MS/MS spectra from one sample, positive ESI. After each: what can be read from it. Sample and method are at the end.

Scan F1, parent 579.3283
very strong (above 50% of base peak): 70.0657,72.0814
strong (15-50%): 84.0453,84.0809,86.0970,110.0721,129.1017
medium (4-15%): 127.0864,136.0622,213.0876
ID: Small ions: 136.0622 C5H6N5+, 110.0721 C5H8N3+, 86.0970 C5H12N+, 84.0809 C5H10N+, 84.0453 C4H6NO+, 72.0814 C4H10N+, 70.0657 C4H8N+.

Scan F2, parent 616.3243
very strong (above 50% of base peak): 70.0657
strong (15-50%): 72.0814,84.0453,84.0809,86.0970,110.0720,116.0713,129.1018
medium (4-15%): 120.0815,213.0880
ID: Small ions: 120.0815 C8H10N+, 116.0713 C5H10NO2+, 110.0720 C5H8N3+, 86.0970 C5H12N+, 84.0809 C5H10N+, 84.0453 C4H6NO+, 72.0814 C4H10N+, 70.0657 C4H8N+.

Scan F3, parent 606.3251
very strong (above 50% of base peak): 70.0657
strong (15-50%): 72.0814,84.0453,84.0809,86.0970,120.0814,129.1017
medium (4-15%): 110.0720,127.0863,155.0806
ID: Small ions: 120.0814 C8H10N+, 110.0720 C5H8N3+, 86.0970 C5H12N+, 84.0809 C5H10N+, 84.0453 C4H6NO+, 72.0814 C4H10N+, 70.0657 C4H8N+.

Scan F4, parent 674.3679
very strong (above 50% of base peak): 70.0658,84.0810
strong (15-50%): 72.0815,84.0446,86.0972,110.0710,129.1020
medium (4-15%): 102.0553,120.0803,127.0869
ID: Small ions: 127.0869 C6H11N2O+, 102.0553 C4H8NO2+, 86.0972 C5H12N+, 84.0810 C5H10N+, 84.0446 C4H6NO+, 72.0815 C4H10N+, 70.0658 C4H8N+.

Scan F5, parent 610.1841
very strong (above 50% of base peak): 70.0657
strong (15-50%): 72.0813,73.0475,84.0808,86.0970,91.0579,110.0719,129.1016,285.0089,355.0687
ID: Likely siloxane background ion. Estimated probability 0.95.

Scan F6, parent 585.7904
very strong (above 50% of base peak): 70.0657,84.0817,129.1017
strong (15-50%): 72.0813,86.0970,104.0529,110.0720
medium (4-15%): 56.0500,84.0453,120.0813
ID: Small ions: 120.0813 C8H10N+, 110.0720 C5H8N3+, 86.0970 C5H12N+, 84.0817 C5H10N+, 84.0453 C4H6NO+, 72.0813 C4H10N+, 70.0657 C4H8N+, 56.0500 C3H6N+.

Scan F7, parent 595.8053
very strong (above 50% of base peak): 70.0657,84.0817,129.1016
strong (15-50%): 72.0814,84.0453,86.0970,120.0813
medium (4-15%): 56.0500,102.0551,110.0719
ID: Small ions: 120.0813 C8H10N+, 110.0719 C5H8N3+, 102.0551 C4H8NO2+, 86.0970 C5H12N+, 84.0817 C5H10N+, 84.0453 C4H6NO+, 72.0814 C4H10N+, 70.0657 C4H8N+, 56.0500 C3H6N+.

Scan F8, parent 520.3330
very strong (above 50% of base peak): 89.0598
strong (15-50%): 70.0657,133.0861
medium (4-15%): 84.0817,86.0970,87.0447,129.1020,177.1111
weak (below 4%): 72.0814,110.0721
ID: Best ion formula, uncertain: C22H50NO12+. Estimated probability 0.79.
Annotated peaks: 87.0447 = C4H7O2+; 89.0598 = C4H9O2+; 133.0861 = C6H13O3+

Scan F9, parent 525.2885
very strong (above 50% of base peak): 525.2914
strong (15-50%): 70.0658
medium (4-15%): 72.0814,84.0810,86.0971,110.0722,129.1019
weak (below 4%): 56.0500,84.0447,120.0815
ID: Small ions: 120.0815 C8H10N+, 86.0971 C5H12N+, 84.0810 C5H10N+, 84.0447 C4H6NO+, 72.0814 C4H10N+, 70.0658 C4H8N+, 56.0500 C3H6N+.

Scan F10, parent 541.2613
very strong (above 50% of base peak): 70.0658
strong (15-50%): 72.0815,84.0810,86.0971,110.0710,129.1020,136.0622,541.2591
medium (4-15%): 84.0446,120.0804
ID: Small ions: 136.0622 C5H6N5+, 86.0971 C5H12N+, 84.0810 C5H10N+, 84.0446 C4H6NO+, 72.0815 C4H10N+, 70.0658 C4H8N+.

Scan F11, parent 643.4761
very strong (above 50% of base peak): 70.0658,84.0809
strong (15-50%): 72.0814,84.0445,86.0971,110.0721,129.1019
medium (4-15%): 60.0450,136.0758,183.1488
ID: Small ions: 110.0721 C5H8N3+, 86.0971 C5H12N+, 84.0809 C5H10N+, 84.0445 C4H6NO+, 72.0814 C4H10N+, 70.0658 C4H8N+, 60.0450 C2H6NO+.

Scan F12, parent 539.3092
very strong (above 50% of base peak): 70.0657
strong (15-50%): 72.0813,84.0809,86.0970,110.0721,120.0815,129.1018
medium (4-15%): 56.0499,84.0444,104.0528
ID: Small ions: 120.0815 C8H10N+, 110.0721 C5H8N3+, 86.0970 C5H12N+, 84.0809 C5H10N+, 84.0444 C4H6NO+, 72.0813 C4H10N+, 70.0657 C4H8N+, 56.0499 C3H6N+.

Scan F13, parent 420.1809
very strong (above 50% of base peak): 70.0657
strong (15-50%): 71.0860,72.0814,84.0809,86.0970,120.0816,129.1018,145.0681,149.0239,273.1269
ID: Small ions: 120.0816 C8H10N+, 86.0970 C5H12N+, 84.0809 C5H10N+, 72.0814 C4H10N+, 71.0860 C5H11+, 70.0657 C4H8N+.

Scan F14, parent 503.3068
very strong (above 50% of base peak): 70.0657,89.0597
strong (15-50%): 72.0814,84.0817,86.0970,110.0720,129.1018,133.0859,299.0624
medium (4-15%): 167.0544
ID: Small ions: 110.0720 C5H8N3+, 89.0597 C4H9O2+, 86.0970 C5H12N+, 84.0817 C5H10N+, 72.0814 C4H10N+, 70.0657 C4H8N+.

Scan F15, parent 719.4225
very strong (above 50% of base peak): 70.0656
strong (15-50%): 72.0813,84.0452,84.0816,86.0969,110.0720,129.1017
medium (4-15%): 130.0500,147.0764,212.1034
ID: Small ions: 130.0500 C5H8NO3+, 110.0720 C5H8N3+, 86.0969 C5H12N+, 84.0816 C5H10N+, 84.0452 C4H6NO+, 72.0813 C4H10N+, 70.0656 C4H8N+.

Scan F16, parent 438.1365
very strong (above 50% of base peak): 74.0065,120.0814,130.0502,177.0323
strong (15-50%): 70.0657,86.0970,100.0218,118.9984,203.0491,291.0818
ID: Small ions: 130.0502 C5H8NO3+, 120.0814 C8H10N+, 86.0970 C5H12N+, 70.0657 C4H8N+.

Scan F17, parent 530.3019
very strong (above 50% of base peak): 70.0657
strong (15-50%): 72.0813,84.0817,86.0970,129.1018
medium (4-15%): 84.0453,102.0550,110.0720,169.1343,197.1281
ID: Small ions: 169.1343 C9H17N2O+, 110.0720 C5H8N3+, 102.0550 C4H8NO2+, 86.0970 C5H12N+, 84.0817 C5H10N+, 84.0453 C4H6NO+, 72.0813 C4H10N+, 70.0657 C4H8N+.

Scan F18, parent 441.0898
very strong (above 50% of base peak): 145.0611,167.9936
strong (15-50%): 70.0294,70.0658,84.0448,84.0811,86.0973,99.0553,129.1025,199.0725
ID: Small ions: 145.0611 C5H9N2O3+, 129.1025 C6H13N2O+, 99.0553 C4H7N2O+, 86.0973 C5H12N+, 84.0811 C5H10N+, 84.0448 C4H6NO+, 70.0658 C4H8N+, 70.0294 C3H4NO+. Formula candidates: C17H21N4O6S2+ (96% of fragment height).

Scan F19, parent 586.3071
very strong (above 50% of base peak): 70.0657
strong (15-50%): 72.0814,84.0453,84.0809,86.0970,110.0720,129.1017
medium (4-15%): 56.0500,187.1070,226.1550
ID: Small ions: 110.0720 C5H8N3+, 86.0970 C5H12N+, 84.0809 C5H10N+, 84.0453 C4H6NO+, 72.0814 C4H10N+, 70.0657 C4H8N+, 56.0500 C3H6N+. Formula candidates: C26H44N5O10+ (90% of fragment height).

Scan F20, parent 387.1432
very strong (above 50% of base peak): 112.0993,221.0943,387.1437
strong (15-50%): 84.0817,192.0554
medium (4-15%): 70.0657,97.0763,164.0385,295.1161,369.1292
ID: Small ions: 97.0763 C5H9N2+, 84.0817 C5H10N+, 70.0657 C4H8N+.

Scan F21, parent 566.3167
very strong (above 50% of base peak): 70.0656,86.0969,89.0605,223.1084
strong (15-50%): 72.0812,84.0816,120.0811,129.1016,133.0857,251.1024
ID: Small ions: 120.0811 C8H10N+, 89.0605 C4H9O2+, 86.0969 C5H12N+, 84.0816 C5H10N+, 72.0812 C4H10N+, 70.0656 C4H8N+.

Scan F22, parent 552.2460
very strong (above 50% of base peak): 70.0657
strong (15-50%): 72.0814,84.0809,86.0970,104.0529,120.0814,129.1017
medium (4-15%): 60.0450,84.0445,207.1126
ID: Small ions: 120.0814 C8H10N+, 86.0970 C5H12N+, 84.0809 C5H10N+, 84.0445 C4H6NO+, 72.0814 C4H10N+, 70.0657 C4H8N+, 60.0450 C2H6NO+.

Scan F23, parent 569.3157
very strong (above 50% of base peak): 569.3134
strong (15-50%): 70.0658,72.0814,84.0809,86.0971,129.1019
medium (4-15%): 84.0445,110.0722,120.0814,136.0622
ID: Small ions: 136.0622 C5H6N5+, 120.0814 C8H10N+, 86.0971 C5H12N+, 84.0809 C5H10N+, 84.0445 C4H6NO+, 72.0814 C4H10N+, 70.0658 C4H8N+.

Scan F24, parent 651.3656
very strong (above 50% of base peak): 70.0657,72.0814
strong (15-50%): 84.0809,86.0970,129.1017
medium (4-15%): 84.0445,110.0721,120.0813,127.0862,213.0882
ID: Small ions: 120.0813 C8H10N+, 110.0721 C5H8N3+, 86.0970 C5H12N+, 84.0809 C5H10N+, 84.0445 C4H6NO+, 72.0814 C4H10N+, 70.0657 C4H8N+.

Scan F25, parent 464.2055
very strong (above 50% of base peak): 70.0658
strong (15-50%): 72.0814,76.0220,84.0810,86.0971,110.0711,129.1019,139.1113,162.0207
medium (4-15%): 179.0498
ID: Small ions: 86.0971 C5H12N+, 84.0810 C5H10N+, 72.0814 C4H10N+, 70.0658 C4H8N+.

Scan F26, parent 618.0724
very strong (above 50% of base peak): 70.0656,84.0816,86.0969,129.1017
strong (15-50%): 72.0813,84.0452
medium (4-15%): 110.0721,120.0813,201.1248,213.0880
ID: Small ions: 120.0813 C8H10N+, 110.0721 C5H8N3+, 86.0969 C5H12N+, 84.0816 C5H10N+, 84.0452 C4H6NO+, 72.0813 C4H10N+, 70.0656 C4H8N+.

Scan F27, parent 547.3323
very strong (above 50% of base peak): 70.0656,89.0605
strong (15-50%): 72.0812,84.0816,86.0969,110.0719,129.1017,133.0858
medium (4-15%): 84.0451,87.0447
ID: Small ions: 110.0719 C5H8N3+, 89.0605 C4H9O2+, 87.0447 C4H7O2+, 86.0969 C5H12N+, 84.0816 C5H10N+, 84.0451 C4H6NO+, 72.0812 C4H10N+, 70.0656 C4H8N+.

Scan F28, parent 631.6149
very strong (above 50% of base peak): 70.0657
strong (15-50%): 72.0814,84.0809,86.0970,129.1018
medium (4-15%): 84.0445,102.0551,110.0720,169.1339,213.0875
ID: Small ions: 169.1339 C9H17N2O+, 110.0720 C5H8N3+, 102.0551 C4H8NO2+, 86.0970 C5H12N+, 84.0809 C5H10N+, 84.0445 C4H6NO+, 72.0814 C4H10N+, 70.0657 C4H8N+. Formula candidates: C41H79N2O2+ (66% of fragment height).

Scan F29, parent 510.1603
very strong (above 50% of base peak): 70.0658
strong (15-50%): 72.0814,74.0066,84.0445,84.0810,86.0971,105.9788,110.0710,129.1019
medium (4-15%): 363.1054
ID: Small ions: 86.0971 C5H12N+, 84.0810 C5H10N+, 84.0445 C4H6NO+, 72.0814 C4H10N+, 70.0658 C4H8N+.

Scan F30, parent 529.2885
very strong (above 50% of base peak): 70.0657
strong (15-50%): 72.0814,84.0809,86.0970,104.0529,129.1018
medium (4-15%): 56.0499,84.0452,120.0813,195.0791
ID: Small ions: 120.0813 C8H10N+, 86.0970 C5H12N+, 84.0809 C5H10N+, 84.0452 C4H6NO+, 72.0814 C4H10N+, 70.0657 C4H8N+, 56.0499 C3H6N+.

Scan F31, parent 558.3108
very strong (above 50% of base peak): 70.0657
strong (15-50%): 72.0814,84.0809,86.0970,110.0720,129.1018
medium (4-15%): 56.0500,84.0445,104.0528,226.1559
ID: Best ion formula, uncertain: C25H44N5O9+. Estimated probability 0.65.
Annotated peaks: 56.0500 = C3H6N+; 70.0657 = C4H8N+; 72.0814 = C4H10N+; 84.0445 = C4H6NO+; 84.0809 = C5H10N+; 86.0970 = C5H12N+; 110.0720 = C5H8N3+; 226.1559 = C11H20N3O2+

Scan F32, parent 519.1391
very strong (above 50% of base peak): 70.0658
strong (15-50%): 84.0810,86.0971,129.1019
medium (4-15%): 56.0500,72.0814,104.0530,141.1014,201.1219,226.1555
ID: Likely metal adduct ion. Estimated probability 0.91.

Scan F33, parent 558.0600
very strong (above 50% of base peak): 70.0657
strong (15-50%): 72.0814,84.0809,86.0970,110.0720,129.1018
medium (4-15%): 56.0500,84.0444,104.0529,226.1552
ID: Small ions: 110.0720 C5H8N3+, 86.0970 C5H12N+, 84.0809 C5H10N+, 84.0444 C4H6NO+, 72.0814 C4H10N+, 70.0657 C4H8N+, 56.0500 C3H6N+.

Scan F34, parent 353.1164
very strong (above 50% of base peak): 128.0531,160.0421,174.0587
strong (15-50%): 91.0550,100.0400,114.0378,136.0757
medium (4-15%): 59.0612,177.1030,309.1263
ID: [M+H]+ of C16H20N2O5S; best candidate, uncertain: Benzylpenicilloic acid, CC1(C)SC(C(NC(=O)Cc2ccccc2)C(=O)O)NC1C(=O)O. Class: Carboxylic acids and derivatives. Estimated probability 0.69.
Chance of each structure for C16H20N2O5S [M+H]+: Benzylpenicilloic acid, CC1(C)SC(C(NC(=O)Cc2ccccc2)C(=O)O)NC1C(=O)O 0.69; CC1(C)C(C(=O)O)N2C(=O)C(NC(=O)Cc3ccccc3)C2[SH]1O 0.07; other 0.24
Annotated peaks: 59.0612 = C2H7N2+; 91.0550 = C7H7+; 100.0400 = C4H6NO2+; 114.0378 = C5H8NS+; 128.0531 = C6H10NS+; 136.0757 = C8H10NO+; 174.0587 = C7H12NO2S+ loss of C9H9NO3; 177.1030 = C10H13N2O+ loss of C6H8O4S

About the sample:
Species named by the depositors: Rattus norvegicus
Instrument: Thermo Q Exactive HF-X Orbitrap
Method: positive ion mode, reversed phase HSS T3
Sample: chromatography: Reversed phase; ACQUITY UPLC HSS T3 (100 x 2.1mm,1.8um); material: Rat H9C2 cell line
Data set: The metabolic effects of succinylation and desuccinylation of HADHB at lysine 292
